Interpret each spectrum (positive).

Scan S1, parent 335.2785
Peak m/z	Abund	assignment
53.9285	4
57.0704	54	C4H9+
71.0858	84	C5H11+
83.0856	5	C6H11+
85.1013	82	C6H13+
89.0597	100
107.0705	7	C4H11O3+
133.0858	49
150.1676	5
151.0961	5	C6H15O4+
177.1127	7
195.1231	36	C8H19O5+
335.2789	16	C18H39O5+ precursor
Identity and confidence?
[M+H]+ of C18H38O5; a weak lead is 2-[2-[2-(2-decoxyethoxy)ethoxy]ethoxy]ethanol, CCCCCCCCCCOCCOCCOCCOCCO or something close to it. tR 5.8 min.
Candidates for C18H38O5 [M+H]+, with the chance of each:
- 2-[2-[2-(2-decoxyethoxy)ethoxy]ethoxy]ethanol, CCCCCCCCCCOCCOCCOCCOCCO, p=70%
- something else, p=30%

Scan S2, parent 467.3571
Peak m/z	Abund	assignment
57.0704	36	C4H9+
71.0857	66	C5H11+
83.0855	6	C6H11+
85.1013	72	C6H13+
89.0598	100	C4H9O2+
133.0857	57	C6H13O3+
177.1114	11	C8H17O4+
187.8388	6
209.1902	6	C14H25O+
223.2257	6
291.1557	6
Annotation?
[M+H]+ of C24H50O8; a weak lead is CCCCCCCCCCOCCOCCOCCOCCOCCOCCOCCO or something close to it. Likely class: Organooxygen compounds. tR 5.9 min.
Candidates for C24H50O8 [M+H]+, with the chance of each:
- CCCCCCCCCCOCCOCCOCCOCCOCCOCCOCCO, p=56%
- something else, p=44%

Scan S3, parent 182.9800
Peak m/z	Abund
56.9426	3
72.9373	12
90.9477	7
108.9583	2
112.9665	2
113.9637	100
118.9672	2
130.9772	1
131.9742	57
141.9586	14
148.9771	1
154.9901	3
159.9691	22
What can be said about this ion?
Likely inorganic or metal-containing ion. tR 5.8 min.

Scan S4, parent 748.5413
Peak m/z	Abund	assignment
57.0703	29	C4H9+
71.0858	31	C5H11+
73.0285	2
73.0650	8	C4H9O+
83.0856	10	C6H11+
85.1012	44	C6H13+
87.0441	16	C4H7O2+
87.8709	2
89.0597	100	C4H9O2+
90.0630	2
99.0444	2
99.1169	3
107.0697	2
117.0910	11	C6H13O2+
131.0708	2
133.0859	61	C6H13O3+
141.1637	2
155.0699	7	C8H11O3+
156.0734	2
161.1177	2
175.0959	2
177.1120	20	C8H17O4+
187.2281	2
221.1393	2
267.1810	2
273.2418	3
404.9265	2
447.3461	4
What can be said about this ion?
[M+NH4]+ of C36H74O14; a weak lead is CCCCCCCCCCOCCOCCOCCOCCOCCOCCOCCOCCOCCOCCOCCOCCOCCO or something close to it. Likely class: Organooxygen compounds. tR 5.9 min.
Candidates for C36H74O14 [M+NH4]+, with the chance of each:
- CCCCCCCCCCOCCOCCOCCOCCOCCOCCOCCOCCOCCOCCOCCOCCOCCO, p=61%
- something else, p=39%

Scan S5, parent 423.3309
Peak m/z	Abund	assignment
57.0704	35	C4H9+
71.0858	48	C5H11+
73.0651	3
83.0858	11	C6H11+
83.0898	1
85.1012	56	C6H13+
89.0597	100	C4H9O2+
99.0444	2
99.1166	2
104.0628	1
107.0703	3
117.0917	2
133.0859	54	C6H13O3+
141.1638	2
151.0962	2
177.1122	10	C8H17O4+
180.0170	2
195.1235	2
283.1754	7	C12H27O7+
379.3101	2
396.3720	2
Best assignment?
[M+H]+ of C22H46O7; a weak lead is CCCCCCCCCCOCCOCCOCCOCCOCCOCCO or something close to it. Likely class: Organooxygen compounds. tR 5.9 min.
Candidates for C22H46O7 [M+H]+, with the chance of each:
- CCCCCCCCCCOCCOCCOCCOCCOCCOCCO, p=60%
- something else, p=40%

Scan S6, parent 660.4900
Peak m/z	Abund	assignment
57.0703	18	C4H9+
66.9633	3
71.0858	39	C5H11+
73.0651	8	C4H9O+
82.9217	3
83.0856	8	C6H11+
85.1012	42	C6H13+
87.0442	16	C4H7O2+
89.0597	100	C4H9O2+
117.0910	6	C6H13O2+
133.0859	61	C6H13O3+
155.0703	9	C8H11O3+
177.1127	27	C8H17O4+
195.2279	4
329.8231	4
438.9910	4
622.5999	5
Identity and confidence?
[M+NH4]+ of C32H66O12; a weak lead is CCCCCCCCCCOCCOCCOCCOCCOCCOCCOCCOCCOCCOCCOCCO or something close to it. Likely class: Organooxygen compounds. tR 5.9 min.
Candidates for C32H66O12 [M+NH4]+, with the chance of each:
- CCCCCCCCCCOCCOCCOCCOCCOCCOCCOCCOCCOCCOCCOCCO, p=60%
- something else, p=40%

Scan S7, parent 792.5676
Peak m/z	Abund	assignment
51.0017	2
54.9625	2
57.0703	30	C4H9+
71.0858	31	C5H11+
73.0650	5	C4H9O+
81.0332	3
83.0856	5	C6H11+
85.1012	44	C6H13+
87.0443	19	C4H7O2+
89.0597	100	C4H9O2+
95.0491	3
99.0438	4
99.1167	4	C7H15+
99.8595	2
117.0910	6	C6H13O2+
131.0697	4
133.0858	66	C6H13O3+
155.0703	34	C8H11O3+
175.0955	4
177.1118	22	C8H17O4+
221.1376	3
447.3430	5
512.4443	3
What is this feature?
[M+NH4]+ of C38H78O15; a weak lead is CCCCCCCCCCOCCOCCOCCOCCOCCOCCOCCOCCOCCOCCOCCOCCOCCOCCO or something close to it. tR 5.9 min.
Candidates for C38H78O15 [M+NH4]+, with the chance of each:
- CCCCCCCCCCOCCOCCOCCOCCOCCOCCOCCOCCOCCOCCOCCOCCOCCOCCO, p=64%
- something else, p=36%

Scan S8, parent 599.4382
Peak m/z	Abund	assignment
52.0218	3
53.9278	4
57.0703	38	C4H9+
69.9372	4
71.0822	6
71.0857	44	C5H11+
73.0649	7	C4H9O+
80.0979	5
85.1012	44	C6H13+
87.0441	7	C4H7O2+
89.0597	100	C4H9O2+
120.8556	5
133.0859	53	C6H13O3+
155.0702	10	C8H11O3+
170.7873	5
172.8419	4
172.8650	5
177.1125	9	C8H17O4+
326.3337	5
418.7572	5
Annotation?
Tentative composition C30H63O11+. A better scan would help confirm this. tR 5.9 min.
Candidates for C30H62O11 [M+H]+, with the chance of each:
- CCCCCCCCCCOCCOCCOCCOCCOCCOCCOCCOCCOCCOCCO, p=32%
- something else, p=68%

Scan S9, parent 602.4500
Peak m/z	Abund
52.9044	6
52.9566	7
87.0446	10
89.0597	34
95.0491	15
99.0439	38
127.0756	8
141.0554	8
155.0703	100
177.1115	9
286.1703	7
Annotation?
Low-mass fragments fit 155.0703 C8H11O3+, 127.0756 C7H11O2+, 99.0439 C5H7O2+, 95.0491 C6H7O+, 89.0597 C4H9O2+, 87.0446 C4H7O2+. Commonly read as 89.0597 (polyethylene glycol unit), though other structures fit. tR 5.9 min.

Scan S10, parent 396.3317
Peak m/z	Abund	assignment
57.0703	33	C4H9+
71.0858	56	C5H11+
72.0891	1
73.0650	3
83.0856	12	C6H11+
85.0284	1
85.1012	63	C6H13+
87.0441	3
89.0597	100	C4H9O2+
90.0633	2
95.0493	4
97.1011	1
99.0439	4	C5H7O2+
99.1170	4
107.0702	3
117.0909	2
125.0598	2
127.0755	2
133.0859	70	C6H13O3+
134.0890	2
141.1637	2
151.0963	5	C6H15O4+
155.0704	13	C8H11O3+
156.0739	5
177.1121	15	C8H17O4+
195.1225	4	C8H19O5+
229.2159	1
239.1487	37	C10H23O6+
240.1528	2
273.2411	2
335.2762	2
379.3055	40	C20H43O6+ loss of NH3
380.3080	4
What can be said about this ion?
[M+NH4]+ of C20H42O6; a weak lead is 2-[2-[2-[2-(2-decoxyethoxy)ethoxy]ethoxy]ethoxy]ethanol, CCCCCCCCCCOCCOCCOCCOCCOCCO or something close to it. tR 5.9 min.
Candidates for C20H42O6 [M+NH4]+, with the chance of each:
- 2-[2-[2-[2-(2-decoxyethoxy)ethoxy]ethoxy]ethoxy]ethanol, CCCCCCCCCCOCCOCCOCCOCCOCCO, p=52%
- CCCCC(C)CCCCOCCOCCOCCOCCOCCO, p=6%
- CCCCCCC(C)CCOCCOCCOCCOCCOCCO, p=5%
- CC(C)CCCCCCCOCCOCCOCCOCCOCCO, p=4%
- CCCCCC(C)CCCOCCOCCOCCOCCOCCO, p=4%
- something else, p=29%

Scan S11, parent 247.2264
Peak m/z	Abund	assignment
57.0704	60	C4H9+
61.9538	2
71.0858	66	C5H11+
85.1013	63	C6H13+
89.0597	13
107.0702	15	C4H11O3+
124.0869	100
155.9750	3
Best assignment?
Ion formula C14H31O3+; adduct and structure open. Likely class: Organooxygen compounds. tR 5.9 min.

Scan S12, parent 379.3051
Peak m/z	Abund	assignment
57.0704	15	C4H9+
58.0736	5
59.0497	3
71.0495	3
71.0858	14	C5H11+
72.0891	2
75.0443	11	C3H7O2+
81.0337	5	C5H5O+
83.0856	1
85.0284	19	C4H5O2+
85.1013	15	C6H13+
86.1046	4
87.0440	2
89.0597	35	C4H9O2+
90.0631	6
95.0492	26	C6H7O+
97.0285	2
97.0646	3
99.0440	31	C5H7O2+
109.0285	10	C6H5O2+
111.0438	3
113.0597	5	C6H9O2+
125.0596	14	C7H9O2+
127.0390	5	C6H7O3+
127.0754	7	C7H11O2+
133.0857	13	C6H13O3+
134.0894	3
141.0545	15	C7H9O3+
155.0703	100	C8H11O3+
156.0729	5
157.1987	1
159.0651	3
173.0808	7	C8H13O4+
193.2008	1
239.1480	3
240.1523	2
Best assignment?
[M+H]+ of C20H42O6; a weak lead is 2-[2-[2-[2-(2-decoxyethoxy)ethoxy]ethoxy]ethoxy]ethanol, CCCCCCCCCCOCCOCCOCCOCCOCCO or something close to it. Likely class: Organooxygen compounds. A better scan would help confirm this. tR 5.9 min.
Candidates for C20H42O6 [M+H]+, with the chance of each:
- 2-[2-[2-[2-(2-decoxyethoxy)ethoxy]ethoxy]ethoxy]ethanol, CCCCCCCCCCOCCOCCOCCOCCOCCO, p=51%
- CCCCCCC(C)CCOCCOCCOCCOCCOCCO, p=3%
- something else, p=46%

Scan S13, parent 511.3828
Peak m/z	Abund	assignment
50.0497	2
57.0703	31	C4H9+
71.0859	46	C5H11+
73.0652	5	C4H9O+
83.0858	11	C6H11+
85.1012	49	C6H13+
87.0440	4
89.0597	100	C4H9O2+
107.9132	3
133.0858	57	C6H13O3+
177.1121	7	C8H17O4+
400.8181	3
447.3493	3
What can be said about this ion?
[M+H]+ of C26H54O9; a weak lead is CCCCCCCCCCOCCOCCOCCOCCOCCOCCOCCOCCO or something close to it. Likely class: Organooxygen compounds. tR 5.9 min.
Candidates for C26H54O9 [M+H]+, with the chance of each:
- CCCCCCCCCCOCCOCCOCCOCCOCCOCCOCCOCCO, p=62%
- something else, p=38%

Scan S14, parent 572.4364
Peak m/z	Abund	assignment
55.0546	1
57.0703	28	C4H9+
69.0700	1
71.0858	43	C5H11+
72.0890	1
73.0650	6	C4H9O+
81.0699	1
83.0856	14	C6H11+
85.1012	54	C6H13+
87.0441	10	C4H7O2+
89.0597	100	C4H9O2+
90.0630	1
95.0493	2
97.1013	2
99.0442	1
99.1169	2
107.0702	4
117.0908	9	C6H13O2+
125.0597	1
131.0703	2
133.0858	79	C6H13O3+
134.0891	1
141.0549	2
141.1633	3
155.0704	10	C8H11O3+
156.0739	4
177.1121	26	C8H17O4+
221.1385	5	C10H21O5+
229.2157	5	C14H29O2+
273.2421	5	C16H33O3+
283.1758	1
415.2532	5	C18H39O10+
447.3465	4
555.4127	8
556.4137	1
572.4368	2	C28H62NO10+ precursor
What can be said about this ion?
[M+NH4]+ of C28H58O10; a weak lead is CCCCCCCCCCOCCOCCOCCOCCOCCOCCOCCOCCOCCO or something close to it. Likely class: Organooxygen compounds. tR 5.9 min.
Candidates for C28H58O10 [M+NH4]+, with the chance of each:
- CCCCCCCCCCOCCOCCOCCOCCOCCOCCOCCOCCOCCO, p=53%
- CC(C)CCCCCCCOCCOCCOCCOCCOCCOCCOCCOCCOCCO, p=4%
- something else, p=43%

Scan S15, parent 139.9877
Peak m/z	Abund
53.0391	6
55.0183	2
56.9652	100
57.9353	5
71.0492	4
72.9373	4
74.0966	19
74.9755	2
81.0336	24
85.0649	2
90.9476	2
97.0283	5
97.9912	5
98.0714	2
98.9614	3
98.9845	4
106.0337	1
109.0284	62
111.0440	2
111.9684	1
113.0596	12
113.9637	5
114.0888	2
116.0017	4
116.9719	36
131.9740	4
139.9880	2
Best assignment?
Likely inorganic or metal-containing ion. A better scan would help confirm this. tR 5.9 min.

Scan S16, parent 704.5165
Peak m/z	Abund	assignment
57.0703	35	C4H9+
71.0858	41	C5H11+
73.0650	6	C4H9O+
83.0855	16	C6H11+
85.1011	48	C6H13+
87.0440	14	C4H7O2+
88.0169	3
89.0597	100	C4H9O2+
95.0039	3
117.0910	7	C6H13O2+
133.0857	69	C6H13O3+
141.1628	3
155.0696	5	C8H11O3+
177.1122	20	C8H17O4+
447.3471	4
636.6046	4
656.0710	4
663.7395	3
What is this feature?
[M+NH4]+ of C34H70O13; a weak lead is CCCCCCCCCCOCCOCCOCCOCCOCCOCCOCCOCCOCCOCCOCCOCCO or something close to it. tR 5.9 min.
Candidates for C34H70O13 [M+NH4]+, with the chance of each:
- CCCCCCCCCCOCCOCCOCCOCCOCCOCCOCCOCCOCCOCCOCCOCCO, p=58%
- something else, p=42%

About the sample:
Organism: Homo sapiens
MS platform: Q Exactive
Sample metadata: time: 12:00 h; material: saliva; extract: 80% methanol
Dataset: SEED - Saliva Dataset
